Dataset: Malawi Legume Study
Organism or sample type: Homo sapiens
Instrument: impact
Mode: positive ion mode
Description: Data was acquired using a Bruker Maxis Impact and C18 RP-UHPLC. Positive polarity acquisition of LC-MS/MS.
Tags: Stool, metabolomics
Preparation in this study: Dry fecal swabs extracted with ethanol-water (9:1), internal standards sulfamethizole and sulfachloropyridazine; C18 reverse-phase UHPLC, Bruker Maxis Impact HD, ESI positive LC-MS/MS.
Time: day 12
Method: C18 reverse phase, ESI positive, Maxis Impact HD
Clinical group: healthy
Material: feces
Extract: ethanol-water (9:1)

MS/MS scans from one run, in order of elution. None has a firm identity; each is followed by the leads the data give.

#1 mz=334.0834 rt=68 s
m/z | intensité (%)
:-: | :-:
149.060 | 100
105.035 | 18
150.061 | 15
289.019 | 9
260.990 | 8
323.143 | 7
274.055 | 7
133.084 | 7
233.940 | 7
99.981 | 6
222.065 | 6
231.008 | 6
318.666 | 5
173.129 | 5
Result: Tentative composition C13H17N3NaO4S+. This ion alone may not settle the call.
Peaks:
- m/z 105.035 C7H5O+
- m/z 149.060 C9H9O2+
- m/z 231.008 C10H8NaO3S+

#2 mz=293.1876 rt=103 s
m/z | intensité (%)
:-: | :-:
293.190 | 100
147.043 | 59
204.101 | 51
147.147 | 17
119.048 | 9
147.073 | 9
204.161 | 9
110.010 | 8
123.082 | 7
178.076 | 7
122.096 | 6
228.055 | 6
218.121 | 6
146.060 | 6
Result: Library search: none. Tentative formulas, best first: C16H25N2O3+ (score 0.15, explains 50%). By mass alone: 123.082 C8H11O+, 122.096 C8H12N+.

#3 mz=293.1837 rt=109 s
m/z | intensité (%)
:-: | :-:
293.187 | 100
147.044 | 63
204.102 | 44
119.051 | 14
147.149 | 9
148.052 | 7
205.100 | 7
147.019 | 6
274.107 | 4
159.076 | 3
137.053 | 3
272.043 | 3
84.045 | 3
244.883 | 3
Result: Tentative composition C16H25N2O3+. A better scan would help confirm this.
Peaks:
- m/z 84.045 C4H6NO+
- m/z 147.044 C9H7O2+
- m/z 147.149 C7H19N2O+
- m/z 159.076 C6H11N2O3+
- m/z 204.102 C12H14NO2+
- m/z 293.187 C16H25N2O3+ (precursor)

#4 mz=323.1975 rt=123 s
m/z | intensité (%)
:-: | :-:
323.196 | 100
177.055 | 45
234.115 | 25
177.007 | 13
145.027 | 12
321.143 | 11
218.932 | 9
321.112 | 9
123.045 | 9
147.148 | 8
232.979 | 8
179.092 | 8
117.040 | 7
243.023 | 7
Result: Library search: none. Formula: undetermined. By mass alone: 147.148 C7H19N2O+, 123.045 C7H7O2+.

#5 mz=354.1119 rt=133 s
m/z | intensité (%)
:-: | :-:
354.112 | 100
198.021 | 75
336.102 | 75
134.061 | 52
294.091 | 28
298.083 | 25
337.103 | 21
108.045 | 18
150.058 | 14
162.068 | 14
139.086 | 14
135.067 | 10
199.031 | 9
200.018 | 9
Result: Tentative composition C15H20N3O5S+.
Peaks:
- m/z 108.045 C6H6NO+
- m/z 134.061 C8H8NO+
- m/z 139.086 C7H11N2O+
- m/z 150.058 C5H12NO2S+
- m/z 162.068 C5H12N3OS+
- m/z 198.021 C8H8NO3S+
- m/z 294.091 C13H16N3O3S+
- m/z 336.102 C15H18N3O4S+
- m/z 354.112 C15H20N3O5S+ (precursor)

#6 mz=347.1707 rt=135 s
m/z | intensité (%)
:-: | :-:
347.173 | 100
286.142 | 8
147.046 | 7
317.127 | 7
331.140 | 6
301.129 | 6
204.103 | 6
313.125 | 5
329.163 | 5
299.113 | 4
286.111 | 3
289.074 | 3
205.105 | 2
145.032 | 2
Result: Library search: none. Formula: undetermined. Losses from the precursor: C2H6O to 301.129.

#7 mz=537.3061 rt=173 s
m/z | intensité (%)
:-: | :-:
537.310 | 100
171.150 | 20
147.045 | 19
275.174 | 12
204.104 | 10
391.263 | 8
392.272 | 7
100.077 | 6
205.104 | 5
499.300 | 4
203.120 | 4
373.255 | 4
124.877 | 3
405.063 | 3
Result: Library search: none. Formula: undetermined. By mass alone: 100.077 C5H10NO+.

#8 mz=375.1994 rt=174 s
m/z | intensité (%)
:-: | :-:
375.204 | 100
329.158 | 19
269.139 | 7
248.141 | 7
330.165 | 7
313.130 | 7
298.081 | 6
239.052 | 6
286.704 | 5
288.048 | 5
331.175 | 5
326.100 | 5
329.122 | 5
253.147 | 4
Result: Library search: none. Formula: undetermined. Losses from the precursor: C2H6O to 329.158.

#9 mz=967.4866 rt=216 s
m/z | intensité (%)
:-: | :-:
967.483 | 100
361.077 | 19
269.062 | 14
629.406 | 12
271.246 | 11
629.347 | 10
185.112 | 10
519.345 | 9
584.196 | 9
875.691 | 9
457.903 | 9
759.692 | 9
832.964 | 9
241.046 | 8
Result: Tentative composition C47H76NaO19+.

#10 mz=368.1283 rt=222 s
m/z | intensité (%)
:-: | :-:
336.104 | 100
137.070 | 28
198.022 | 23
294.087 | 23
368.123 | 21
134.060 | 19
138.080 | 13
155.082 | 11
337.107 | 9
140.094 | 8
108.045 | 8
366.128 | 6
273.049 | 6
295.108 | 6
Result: Tentative composition C16H22N3O5S+.
Peaks:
- m/z 108.045 C6H6NO+
- m/z 134.060 C8H8NO+
- m/z 137.070 C7H9N2O+
- m/z 155.082 C7H11N2O2+
- m/z 198.022 C8H8NO3S+
- m/z 336.104 C15H18N3O4S+

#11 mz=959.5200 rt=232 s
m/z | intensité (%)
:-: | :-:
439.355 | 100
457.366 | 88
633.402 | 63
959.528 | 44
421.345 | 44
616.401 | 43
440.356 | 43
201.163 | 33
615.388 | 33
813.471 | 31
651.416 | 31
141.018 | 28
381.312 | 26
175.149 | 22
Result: Tentative composition C48H79O19+.
Chance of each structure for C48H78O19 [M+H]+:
- 0.20 CC1OC(OC2C(OC3C(OC4CCC5(C)C(CCC6(C)C5CC=C5C7CC(C)(CO)CC(O)C7(C)CCC56C)C4(C)CO)OC(C(=O)O)C(O)C3O)OC(CO)C(O)C2O)C(O)C(O)C1O
- 0.11 soyasaponin A3, CC1OC(OC2C(OC3C(OC4CCC5(C)C(CCC6(C)C5CC=C5C7CC(C)(C)C(O)C(O)C7(C)CCC56C)C4(C)CO)OC(C(=O)O)C(O)C3O)OC(CO)C(O)C2O)C(O)C(O)C1O
- 0.03 CC1OC(OC2C(OC3C(OC4CCC5(C)C(CCC6(C)C5CC=C5C7CC(C)(CO)CCC7(CO)CC(O)C56C)C4(C)C)OC(C(=O)O)C(O)C3O)OC(CO)C(O)C2O)C(O)C(O)C1O
- 0.66 not listed
Peaks:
- m/z 141.018 C6H5O4+
- m/z 175.149 C13H19+
- m/z 201.163 C15H21+
- m/z 381.312 C27H41O+
- m/z 421.345 C30H45O+
- m/z 439.355 C30H47O2+
- m/z 457.366 C30H49O3+
- m/z 615.388 C36H55O8+
- m/z 959.528 C48H79O19+ (precursor)

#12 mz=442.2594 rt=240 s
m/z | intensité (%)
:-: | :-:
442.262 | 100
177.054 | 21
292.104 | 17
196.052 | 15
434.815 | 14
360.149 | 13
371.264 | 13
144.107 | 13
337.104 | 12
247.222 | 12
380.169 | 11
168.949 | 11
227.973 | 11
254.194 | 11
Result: Tentative composition C26H36NO5+. Some main peaks are unassigned, so the spectrum may be mixed.

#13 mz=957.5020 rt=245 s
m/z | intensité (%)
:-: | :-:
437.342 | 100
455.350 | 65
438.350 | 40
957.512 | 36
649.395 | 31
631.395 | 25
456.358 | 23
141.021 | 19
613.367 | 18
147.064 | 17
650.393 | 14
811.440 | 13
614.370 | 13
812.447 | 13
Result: Tentative composition C48H77O19+.
Chance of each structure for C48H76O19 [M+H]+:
- 0.10 CC1OC(OC2C(OC3C(OC4CCC5(C)C(CCC6(C)C5C(=O)C=C5C7CC(C)(C)CC(O)C7(C)CCC56C)C4(C)CO)OC(C(=O)O)C(O)C3O)OC(CO)C(O)C2O)C(O)C(O)C1O
- 0.05 CC1OC(OC2C(OC3C(OC4CCC5(C)C(CCC6(C)C5CC=C5C7CC(C)(C)CC(O)C7(C)C(=O)CC56CO)C4(C)C)OC(C(=O)O)C(O)C3O)OC(CO)C(O)C2O)C(O)C(O)C1O
- 0.04 CC1OC(OC2CC(C)(C)CC3C4=CC(=O)C5C6(C)CCC(OC7OC(C(=O)O)C(O)C(O)C7OC7OC(CO)C(O)C(O)C7O)C(C)(CO)C6CCC5(C)C4(C)CCC23C)C(O)C(O)C1O
- 0.81 not listed
Peaks:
- m/z 437.342 C30H45O2+
- m/z 455.350 C30H47O3+
- m/z 631.395 C29H59O14+
- m/z 649.395 C36H57O10+
- m/z 957.512 C48H77O19+ (precursor)

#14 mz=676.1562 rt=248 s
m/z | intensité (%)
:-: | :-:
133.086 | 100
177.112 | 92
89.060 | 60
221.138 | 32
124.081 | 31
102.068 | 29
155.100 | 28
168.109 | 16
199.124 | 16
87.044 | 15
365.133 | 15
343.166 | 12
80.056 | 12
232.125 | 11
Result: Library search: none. Formula: undetermined. By mass alone: 89.060 C4H9O2+, 87.044 C4H7O2+.

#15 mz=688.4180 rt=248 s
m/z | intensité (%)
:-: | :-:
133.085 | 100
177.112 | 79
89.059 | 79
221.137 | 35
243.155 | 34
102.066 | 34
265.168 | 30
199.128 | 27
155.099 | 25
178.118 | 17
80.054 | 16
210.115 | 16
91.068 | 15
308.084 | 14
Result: Tentative composition C35H63NO10P+.

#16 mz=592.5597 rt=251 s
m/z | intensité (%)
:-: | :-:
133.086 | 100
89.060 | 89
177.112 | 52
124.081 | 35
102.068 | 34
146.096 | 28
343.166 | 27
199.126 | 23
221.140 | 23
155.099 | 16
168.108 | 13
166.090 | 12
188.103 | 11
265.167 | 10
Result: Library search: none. Formula: undetermined. By mass alone: 146.096 C10H12N+, 89.060 C4H9O2+.

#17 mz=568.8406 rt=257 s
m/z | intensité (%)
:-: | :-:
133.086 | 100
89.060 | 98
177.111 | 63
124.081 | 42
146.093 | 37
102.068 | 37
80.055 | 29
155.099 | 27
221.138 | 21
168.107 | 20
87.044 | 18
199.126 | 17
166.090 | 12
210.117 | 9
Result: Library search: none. Formula: undetermined. By mass alone: 89.060 C4H9O2+, 87.044 C4H7O2+.

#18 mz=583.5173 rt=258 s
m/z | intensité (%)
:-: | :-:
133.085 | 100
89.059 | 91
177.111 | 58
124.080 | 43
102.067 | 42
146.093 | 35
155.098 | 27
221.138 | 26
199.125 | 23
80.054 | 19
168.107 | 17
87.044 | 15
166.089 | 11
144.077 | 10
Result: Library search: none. Formula: undetermined. By mass alone: 89.059 C4H9O2+, 87.044 C4H7O2+.

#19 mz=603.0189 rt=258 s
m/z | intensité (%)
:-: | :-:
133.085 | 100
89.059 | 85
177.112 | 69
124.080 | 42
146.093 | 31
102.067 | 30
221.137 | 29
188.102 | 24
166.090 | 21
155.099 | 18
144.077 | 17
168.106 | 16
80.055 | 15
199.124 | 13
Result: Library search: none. Formula: undetermined. By mass alone: 89.059 C4H9O2+.

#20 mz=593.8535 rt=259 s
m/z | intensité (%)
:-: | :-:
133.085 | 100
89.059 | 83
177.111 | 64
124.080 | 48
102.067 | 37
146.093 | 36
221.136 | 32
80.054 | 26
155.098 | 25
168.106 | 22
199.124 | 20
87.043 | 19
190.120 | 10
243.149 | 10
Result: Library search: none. Formula: undetermined. By mass alone: 89.059 C4H9O2+, 87.043 C4H7O2+.

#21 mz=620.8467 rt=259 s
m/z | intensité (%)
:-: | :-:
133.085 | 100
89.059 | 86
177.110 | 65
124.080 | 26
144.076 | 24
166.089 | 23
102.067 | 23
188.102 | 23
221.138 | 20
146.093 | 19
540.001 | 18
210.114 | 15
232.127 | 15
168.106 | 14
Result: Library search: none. Formula: undetermined. By mass alone: 144.076 C5H10N3O2+, 89.059 C4H9O2+.

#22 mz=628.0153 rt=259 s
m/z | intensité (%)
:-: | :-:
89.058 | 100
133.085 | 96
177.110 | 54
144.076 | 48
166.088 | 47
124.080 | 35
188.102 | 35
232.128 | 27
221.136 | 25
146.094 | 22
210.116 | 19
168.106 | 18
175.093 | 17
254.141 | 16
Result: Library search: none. Formula: undetermined. By mass alone: 144.076 C5H10N3O2+.

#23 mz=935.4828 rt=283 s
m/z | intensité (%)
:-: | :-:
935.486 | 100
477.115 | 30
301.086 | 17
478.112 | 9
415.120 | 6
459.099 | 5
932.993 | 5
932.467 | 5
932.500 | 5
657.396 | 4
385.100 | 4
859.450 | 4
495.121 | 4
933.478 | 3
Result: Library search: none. Formula: undetermined.

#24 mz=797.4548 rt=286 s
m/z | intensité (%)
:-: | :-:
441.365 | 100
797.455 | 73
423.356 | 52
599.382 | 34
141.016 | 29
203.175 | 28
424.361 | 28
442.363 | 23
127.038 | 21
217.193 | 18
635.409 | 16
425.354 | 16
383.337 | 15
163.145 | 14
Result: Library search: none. Formula: undetermined.

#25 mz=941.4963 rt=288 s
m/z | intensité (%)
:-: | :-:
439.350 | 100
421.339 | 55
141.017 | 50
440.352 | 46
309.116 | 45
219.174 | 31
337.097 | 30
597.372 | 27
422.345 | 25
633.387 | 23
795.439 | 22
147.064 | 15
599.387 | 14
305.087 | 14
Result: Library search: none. Formula: undetermined. Losses from the precursor: C6H10O4 to 795.439.

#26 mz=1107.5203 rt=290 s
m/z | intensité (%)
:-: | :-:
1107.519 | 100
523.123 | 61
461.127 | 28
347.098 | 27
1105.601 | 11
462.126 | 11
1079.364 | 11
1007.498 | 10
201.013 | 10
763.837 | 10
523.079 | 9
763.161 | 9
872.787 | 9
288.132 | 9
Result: Tentative composition C54H84KO21+. This ion alone may not settle the call.

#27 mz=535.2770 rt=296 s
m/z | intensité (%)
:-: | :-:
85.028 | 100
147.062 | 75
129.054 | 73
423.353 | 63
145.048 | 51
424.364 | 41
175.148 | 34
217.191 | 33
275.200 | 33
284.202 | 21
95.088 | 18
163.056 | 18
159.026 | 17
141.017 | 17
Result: Tentative composition C25H43O12+. Some main peaks are unassigned, so the spectrum may be mixed.

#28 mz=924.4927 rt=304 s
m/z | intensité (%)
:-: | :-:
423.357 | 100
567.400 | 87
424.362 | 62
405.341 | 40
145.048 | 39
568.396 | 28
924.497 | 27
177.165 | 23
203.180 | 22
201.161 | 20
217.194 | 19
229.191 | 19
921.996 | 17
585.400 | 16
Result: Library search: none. Formula: undetermined.

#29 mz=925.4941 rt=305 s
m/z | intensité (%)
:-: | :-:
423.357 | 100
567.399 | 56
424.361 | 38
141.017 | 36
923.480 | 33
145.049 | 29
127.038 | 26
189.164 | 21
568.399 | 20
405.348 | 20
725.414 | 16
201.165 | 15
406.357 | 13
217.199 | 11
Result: Tentative composition C51H73O15+.
